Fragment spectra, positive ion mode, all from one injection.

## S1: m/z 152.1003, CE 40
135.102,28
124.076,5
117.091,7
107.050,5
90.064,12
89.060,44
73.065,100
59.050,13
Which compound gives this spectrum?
Likely Triethylene glycol, OCCOCCOCCO (C6H14O4, [M+H]+). Likely class: Organooxygen compounds. The selected precursor is its M+1 isotope peak. The spectrum may be mixed. Retention 0.3 min.

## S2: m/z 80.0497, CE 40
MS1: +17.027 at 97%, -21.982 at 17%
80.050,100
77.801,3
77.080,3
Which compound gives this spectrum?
The ion is C5H6N+. Possibly formed in the source. Retention 0.4 min.

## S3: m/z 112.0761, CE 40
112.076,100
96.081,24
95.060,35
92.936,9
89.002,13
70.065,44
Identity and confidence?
Ion C6H10NO+, likely [M+H]+ of C6H9NO; structure open. The spectrum may be mixed. Retention 0.4 min.

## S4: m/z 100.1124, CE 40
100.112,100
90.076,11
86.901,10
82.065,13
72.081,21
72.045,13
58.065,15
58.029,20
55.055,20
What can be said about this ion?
Ion C6H14N+, likely [M+H]+ of C6H13N; structure open. The spectrum may be mixed. Retention 0.4 min.

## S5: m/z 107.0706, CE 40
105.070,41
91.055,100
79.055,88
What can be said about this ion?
Ion C4H11O3+, likely [M+H]+ of C4H10O3; structure open. The spectrum may be mixed. Retention 0.4 min.

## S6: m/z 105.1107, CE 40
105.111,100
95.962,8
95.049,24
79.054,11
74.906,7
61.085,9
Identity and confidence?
Best ion formula, uncertain: C5H14NO+. The selected precursor is its M+1 isotope peak. The spectrum may be mixed. Retention 0.4 min.

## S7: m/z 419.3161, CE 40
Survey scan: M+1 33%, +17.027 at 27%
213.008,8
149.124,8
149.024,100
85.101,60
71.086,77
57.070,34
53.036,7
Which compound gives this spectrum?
Ion C26H43O4+, likely [M+H]+ of C26H42O4; structure open. Likely class: Benzene and substituted derivatives. Retention 0.5 min.
Ranked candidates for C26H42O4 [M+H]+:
  Diisononyl phthalate, CC(C)CCCCCCOC(=O)c1ccccc1C(=O)OCCCCCCC(C)C (0.30)
  Bis(3,5,5-trimethylhexyl) phthalate, CC(CCOC(=O)c1ccccc1C(=O)OCCC(C)CC(C)(C)C)CC(C)(C)C (0.05)
  bis(2,4-dimethylheptyl) benzene-1,2-dicarboxylate, CCCC(C)CC(C)COC(=O)c1ccccc1C(=O)OCC(C)CC(C)CCC (0.03)
  something else (0.62)
Assigned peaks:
  149.024 C8H5O3+
  85.101 C6H13+
  71.086 C5H11+
  57.070 C4H9+

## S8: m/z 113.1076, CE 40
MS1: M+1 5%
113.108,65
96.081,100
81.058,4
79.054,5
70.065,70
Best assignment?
Ion C6H13N2+, likely [M+H]+ of C6H12N2; structure open. Retention 0.5 min.
Assigned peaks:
  113.108 precursor
  96.081 C6H10N+ loss of NH3
  70.065 C4H8N+ loss of C2H5N

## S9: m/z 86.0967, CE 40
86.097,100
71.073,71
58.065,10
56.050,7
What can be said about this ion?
The ion is C5H12N+. Likely class: Organonitrogen compounds. A better scan would help confirm this. The spectrum may be mixed. Retention 0.5 min.
Ranked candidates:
  n,n,n-trimethylethenaminium, C=C[N+](C)(C)C as [M]+ (0.26)
  1-(dimethylamino)propan-2-ol, CC(O)CN(C)C as [M+H-H2O]+ (0.03)
  something else (0.71)
Assigned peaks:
  86.097 precursor
  58.065 C3H8N+ loss of C2H4
  56.050 C3H6N+ loss of C2H6

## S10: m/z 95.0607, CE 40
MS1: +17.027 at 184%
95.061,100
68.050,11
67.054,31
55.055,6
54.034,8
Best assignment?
Ion C5H7N2+, likely [M+H]+ of C5H6N2; structure open. Retention 0.6 min.

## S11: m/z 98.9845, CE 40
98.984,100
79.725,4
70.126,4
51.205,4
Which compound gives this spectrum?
Best ion formula, uncertain: C2H4KO2+. Possibly formed in the source. The spectrum may be mixed. Retention 0.7 min.

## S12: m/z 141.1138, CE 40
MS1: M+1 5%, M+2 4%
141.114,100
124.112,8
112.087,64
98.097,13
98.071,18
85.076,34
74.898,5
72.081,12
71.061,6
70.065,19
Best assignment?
Likely Methenamine, C1N2CN3CN1CN(C2)C3 or a close isomer (C6H12N4, [M+H]+). Likely class: Diazinanes. Retention 0.7 min.
Ranked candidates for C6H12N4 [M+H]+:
  Methenamine, C1N2CN3CN1CN(C2)C3 (0.43)
  something else (0.57)
Assigned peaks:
  141.114 precursor
  112.087 C5H10N3+ loss of CH3N
  98.071 C4H8N3+ loss of C2H5N
  85.076 C4H9N2+ loss of C2H4N2
  72.081 C4H10N+ loss of C2H3N3
  71.061 C3H7N2+ loss of C3H6N2
  70.065 C4H8N+ loss of C2H5N3

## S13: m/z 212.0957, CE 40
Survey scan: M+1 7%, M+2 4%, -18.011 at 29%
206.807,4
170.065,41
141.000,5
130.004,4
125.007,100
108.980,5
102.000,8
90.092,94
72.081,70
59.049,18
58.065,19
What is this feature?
Ion C7H18NO4S+, likely [M+H]+ of C7H17NO4S; structure open. Likely class: Organic sulfonic acids and derivatives. Retention 0.7 min.
Ranked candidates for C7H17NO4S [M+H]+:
  C[N+](C)(CCO)CCCS(=O)(=O)[O-] (0.34)
  CCN(CCO)CCCS(=O)(=O)O (in silico) (0.04)
  something else (0.62)
Assigned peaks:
  102.000 C3H4NOS+
  90.092 C4H12NO+
  72.081 C4H10N+
  59.049 C3H7O+
  58.065 C3H8N+

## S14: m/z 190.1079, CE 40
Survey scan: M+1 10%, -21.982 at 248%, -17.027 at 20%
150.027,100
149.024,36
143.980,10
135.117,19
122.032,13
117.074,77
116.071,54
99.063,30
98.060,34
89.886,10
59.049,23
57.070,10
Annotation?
Best ion formula, uncertain: C8H16NO4+. Some main peaks are unassigned, so the spectrum may be mixed. Retention 0.7 min.

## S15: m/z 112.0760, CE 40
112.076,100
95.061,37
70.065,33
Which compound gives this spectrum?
The ion is C6H10NO+. The spectrum may be mixed. Retention 0.8 min.

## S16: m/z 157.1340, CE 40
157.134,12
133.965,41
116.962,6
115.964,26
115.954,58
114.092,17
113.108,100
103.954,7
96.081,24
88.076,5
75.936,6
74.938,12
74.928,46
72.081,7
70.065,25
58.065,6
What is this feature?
The ion is C8H17N2O+. Some main peaks are unassigned, so the spectrum may be mixed. The spectrum may be mixed. Retention 0.8 min.

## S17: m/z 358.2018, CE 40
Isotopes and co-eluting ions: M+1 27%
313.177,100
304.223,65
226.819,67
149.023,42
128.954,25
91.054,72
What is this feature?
Fragments with one fitting formula: 149.023 C8H5O3+, 91.054 C7H7+. Often a marker: 149.023 (phthalate), 91.054 (benzyl or tropylium); isomers are possible. No formula scored well. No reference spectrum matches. Retention 0.8 min.

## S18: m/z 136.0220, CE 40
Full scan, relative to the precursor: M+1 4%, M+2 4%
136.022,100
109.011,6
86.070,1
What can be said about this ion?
The ion is C7H6NS+. A better scan would help confirm this. Retention 0.8 min.
Assigned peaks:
  136.022 precursor
  109.011 C6H5S+ loss of HCN

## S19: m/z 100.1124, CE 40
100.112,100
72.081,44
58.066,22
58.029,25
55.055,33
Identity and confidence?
Ion C6H14N+, likely [M+H]+ of C6H13N; structure open. Likely class: Organonitrogen compounds. The spectrum may be mixed. Retention 0.9 min.
Ranked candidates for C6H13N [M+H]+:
  2-ethyl-2,3-dimethylaziridine, CCC1(C)NC1C (0.09)
  2,2,3-trimethylcyclopropan-1-amine, CC1C(N)C1(C)C (0.06)
  N-ethylpyrrolidine, CCN1CCCC1 (0.06)
  something else (0.79)
Assigned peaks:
  100.112 precursor
  72.081 C4H10N+ loss of C2H4
  58.066 C3H8N+ loss of C3H6
  55.055 C4H7+ loss of C2H7N

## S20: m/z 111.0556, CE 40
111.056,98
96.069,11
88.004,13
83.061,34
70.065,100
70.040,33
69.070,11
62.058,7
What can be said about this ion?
Ion C5H7N2O+, likely [M+H]+ of C5H6N2O; structure open. The spectrum may be mixed. Retention 0.9 min.

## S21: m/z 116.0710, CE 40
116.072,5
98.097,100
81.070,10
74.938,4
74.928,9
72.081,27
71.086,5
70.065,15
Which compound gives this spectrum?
Ion C5H10NO2+, likely [M+H]+ of C5H9NO2; structure open. Some main peaks are unassigned, so the spectrum may be mixed. The spectrum may be mixed. Retention 0.9 min.

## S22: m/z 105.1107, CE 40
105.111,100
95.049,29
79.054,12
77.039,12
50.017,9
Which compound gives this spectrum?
Best ion formula, uncertain: C5H14NO+. The selected precursor is its M+1 isotope peak. The spectrum may be mixed. Retention 0.9 min.

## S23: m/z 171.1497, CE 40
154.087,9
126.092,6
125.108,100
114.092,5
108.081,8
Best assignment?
Ion C9H19N2O+, likely [M+H]+ of C9H18N2O; structure open. The spectrum may be mixed. Retention 0.9 min.
Assigned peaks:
  126.092 C7H12NO+ loss of C2H7N
  125.108 C7H13N2+ loss of C2H6O
  114.092 C6H12NO+ loss of C3H7N
  108.081 C7H10N+ loss of C2H9NO

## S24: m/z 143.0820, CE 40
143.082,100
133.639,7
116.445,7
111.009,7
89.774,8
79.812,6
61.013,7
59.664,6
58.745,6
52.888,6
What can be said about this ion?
The ion is C6H11N2O2+. A better scan would help confirm this. The spectrum may be mixed. Retention 0.9 min.

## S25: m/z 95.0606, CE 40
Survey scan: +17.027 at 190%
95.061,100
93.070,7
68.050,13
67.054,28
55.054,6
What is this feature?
Ion C5H7N2+, likely [M+H]+ of C5H6N2; structure open. Retention 0.9 min.

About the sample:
Acquired on: Thermo Q Exactive HF-X Orbitrap
Study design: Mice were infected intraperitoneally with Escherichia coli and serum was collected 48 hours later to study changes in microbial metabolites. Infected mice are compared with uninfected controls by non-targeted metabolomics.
Run details: method: positive ion data-dependent MS/MS; run type: pooled QC; chromatography: HILIC; SeQuant ZIC- pHILIC (150 x 2.1mm,5um); material: Blood (serum)
Study: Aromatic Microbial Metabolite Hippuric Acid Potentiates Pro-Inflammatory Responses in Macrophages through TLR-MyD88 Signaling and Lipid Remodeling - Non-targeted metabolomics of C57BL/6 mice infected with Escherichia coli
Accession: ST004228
